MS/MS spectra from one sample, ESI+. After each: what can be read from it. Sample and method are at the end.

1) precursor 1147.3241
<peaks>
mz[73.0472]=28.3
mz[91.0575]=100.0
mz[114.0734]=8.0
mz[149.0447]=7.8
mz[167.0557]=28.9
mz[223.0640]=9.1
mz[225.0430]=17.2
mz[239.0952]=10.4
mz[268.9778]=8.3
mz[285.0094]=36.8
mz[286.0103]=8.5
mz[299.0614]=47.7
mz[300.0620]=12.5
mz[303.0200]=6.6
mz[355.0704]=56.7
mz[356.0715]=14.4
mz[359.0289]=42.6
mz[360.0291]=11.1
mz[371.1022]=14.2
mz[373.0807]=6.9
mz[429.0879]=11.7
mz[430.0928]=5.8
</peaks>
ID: Likely siloxane background ion. RT = 7.4 min

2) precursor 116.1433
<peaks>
mz[55.0549]=1.1
mz[56.0500]=2.1
mz[58.0657]=3.2 [C3H8N+ (loss of C4H10)]
mz[59.0610]=3.4
mz[60.0450]=6.3
mz[70.0655]=3.9
mz[72.0448]=2.9
mz[72.0812]=11.3 [C4H10N+ (loss of C3H8)]
mz[73.0765]=3.8
mz[74.0604]=2.3
mz[74.0968]=44.0 [C4H12N+ (loss of C3H6)]
mz[75.0557]=3.9
mz[75.1002]=1.0
mz[76.0397]=1.0
mz[98.0964]=1.8
mz[100.0759]=2.3
mz[116.1435]=100.0 [precursor]
</peaks>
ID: Tentative composition C7H18N+. Class: Organonitrogen compounds. RT = 7.6 min

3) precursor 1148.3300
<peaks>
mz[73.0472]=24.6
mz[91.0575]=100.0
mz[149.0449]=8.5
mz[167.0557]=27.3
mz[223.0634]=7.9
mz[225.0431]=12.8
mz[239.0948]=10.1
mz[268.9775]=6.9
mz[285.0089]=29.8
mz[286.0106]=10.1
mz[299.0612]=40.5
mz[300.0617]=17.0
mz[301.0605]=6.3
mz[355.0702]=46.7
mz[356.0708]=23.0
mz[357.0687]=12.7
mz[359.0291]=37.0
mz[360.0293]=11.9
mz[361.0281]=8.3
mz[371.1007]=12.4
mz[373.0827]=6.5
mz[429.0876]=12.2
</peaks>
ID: Likely siloxane background ion. RT = 7.6 min

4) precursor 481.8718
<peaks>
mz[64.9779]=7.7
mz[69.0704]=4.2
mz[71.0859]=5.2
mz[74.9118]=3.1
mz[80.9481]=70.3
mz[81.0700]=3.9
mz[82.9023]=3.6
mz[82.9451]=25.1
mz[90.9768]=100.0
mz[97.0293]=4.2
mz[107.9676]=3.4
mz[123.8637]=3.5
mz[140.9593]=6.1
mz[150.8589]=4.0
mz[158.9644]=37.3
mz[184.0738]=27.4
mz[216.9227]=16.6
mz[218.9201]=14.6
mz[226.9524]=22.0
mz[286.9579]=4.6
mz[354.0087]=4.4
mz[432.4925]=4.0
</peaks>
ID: Likely inorganic or metal-containing ion. RT = 7.7 min

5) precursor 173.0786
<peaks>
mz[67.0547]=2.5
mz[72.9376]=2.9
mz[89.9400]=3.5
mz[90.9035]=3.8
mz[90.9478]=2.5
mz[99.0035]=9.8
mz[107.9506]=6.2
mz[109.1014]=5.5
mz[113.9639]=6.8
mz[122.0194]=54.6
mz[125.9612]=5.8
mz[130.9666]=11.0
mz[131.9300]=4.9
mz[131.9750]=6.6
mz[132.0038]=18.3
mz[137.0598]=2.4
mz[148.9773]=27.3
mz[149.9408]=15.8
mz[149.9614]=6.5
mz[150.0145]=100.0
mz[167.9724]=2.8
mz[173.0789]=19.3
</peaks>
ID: Tentative composition C6H14NaO4+. The call may need more than this one scan. Some main peaks are unassigned, so the spectrum may be mixed. RT = 8.0 min

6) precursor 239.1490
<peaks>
mz[57.0707]=4.5 [C4H9+ (loss of C6H14O6)]
mz[58.9265]=5.5
mz[59.9884]=5.3
mz[61.0813]=6.1
mz[71.0856]=8.6 [C5H11+ (loss of C5H12O6)]
mz[81.0704]=7.9 [C6H9+ (loss of C4H14O6)]
mz[84.9599]=10.1
mz[89.0599]=100.0 [C4H9O2+ (loss of C6H14O4)]
mz[90.9767]=7.1
mz[95.0860]=8.0 [C7H11+ (loss of C3H12O6)]
mz[99.0446]=8.2 [C5H7O2+ (loss of C5H16O4)]
mz[123.0800]=7.9 [C8H11O+ (loss of C2H12O5)]
mz[133.0860]=38.6 [C6H13O3+ (loss of C4H10O3)]
mz[133.8667]=7.4
mz[147.1168]=8.1
mz[175.1125]=6.3
mz[177.1113]=6.2
mz[177.8755]=6.6
mz[195.1228]=11.7 [C8H19O5+ (loss of C2H4O)]
mz[196.9327]=8.1
mz[221.1568]=7.1
</peaks>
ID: [M+H]+ of C10H22O6; best candidate, uncertain: pentaethylene glycol, OCCOCCOCCOCCOCCO. RT = 8.2 min.
Structure candidates for C10H22O6 [M+H]+, most likely first: pentaethylene glycol, OCCOCCOCCOCCOCCO 56%; other 44%

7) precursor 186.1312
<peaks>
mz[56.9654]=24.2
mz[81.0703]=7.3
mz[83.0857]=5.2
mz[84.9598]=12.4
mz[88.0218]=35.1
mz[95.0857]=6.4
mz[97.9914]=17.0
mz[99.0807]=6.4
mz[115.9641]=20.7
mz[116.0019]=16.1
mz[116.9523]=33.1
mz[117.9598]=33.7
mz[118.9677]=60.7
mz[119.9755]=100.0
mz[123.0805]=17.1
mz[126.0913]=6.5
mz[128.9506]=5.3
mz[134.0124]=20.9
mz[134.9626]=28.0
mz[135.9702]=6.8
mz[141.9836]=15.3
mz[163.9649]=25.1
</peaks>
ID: Low-mass fragments fit 95.0857 C7H11+, 83.0857 C6H11+, 81.0703 C6H9+. RT = 8.7 min

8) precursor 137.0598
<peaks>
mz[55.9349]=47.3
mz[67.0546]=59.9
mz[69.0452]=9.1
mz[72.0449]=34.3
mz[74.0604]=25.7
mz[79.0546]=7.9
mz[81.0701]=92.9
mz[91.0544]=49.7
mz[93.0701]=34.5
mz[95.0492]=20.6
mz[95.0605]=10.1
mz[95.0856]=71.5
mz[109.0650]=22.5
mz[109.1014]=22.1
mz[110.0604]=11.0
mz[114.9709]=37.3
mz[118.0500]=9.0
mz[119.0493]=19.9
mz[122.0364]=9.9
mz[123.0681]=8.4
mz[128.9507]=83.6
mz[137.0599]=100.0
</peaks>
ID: Composition C8H9O2+; not identified further. RT = 9.0 min

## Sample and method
Source: Homo sapiens
Acquired on: Q Exactive
Sample metadata: run type: standard; method: C18 positive ESI, Q Exactive; material: standard mix of compounds
Study: Amerindians UrbanizationGradient
Tags: feces, urine, skin, urban
